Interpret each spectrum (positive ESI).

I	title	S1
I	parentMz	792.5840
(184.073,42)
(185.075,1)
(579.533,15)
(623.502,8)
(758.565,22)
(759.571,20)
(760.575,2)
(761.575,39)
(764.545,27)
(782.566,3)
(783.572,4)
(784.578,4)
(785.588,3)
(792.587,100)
A weak lead: PC O-38:6, C46H82NO7P, [M+H]+. This scan alone may not settle the call. RT = 388 s.
Peaks: m/z 184.073 C5H15NO4P+; m/z 579.533 C37H71O4+; m/z 758.565 C46H79O6P+•; m/z 761.575 C45H80NO6P+•; m/z 792.587 C46H83NO7P+ precursor

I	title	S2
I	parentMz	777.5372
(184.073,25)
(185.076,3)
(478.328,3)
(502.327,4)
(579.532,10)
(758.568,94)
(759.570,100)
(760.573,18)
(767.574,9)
Ion formula probably C40H78N2O10P+. This ion alone may not settle the call. Some main peaks are unassigned, so the spectrum may be mixed. RT = 385 s

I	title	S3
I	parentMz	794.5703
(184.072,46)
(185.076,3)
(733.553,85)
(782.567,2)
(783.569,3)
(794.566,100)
Ion formula probably C45H81NO8P+. Likely class: Glycerophospholipids. RT = 379 s.
Peaks: m/z 184.072 C5H15NO4P+; m/z 733.553 C44H78O6P+ (loss of CH3NO2); m/z 794.566 C45H81NO8P+ precursor

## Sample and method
Sample origin: Homo sapiens
Material: plasma
Project: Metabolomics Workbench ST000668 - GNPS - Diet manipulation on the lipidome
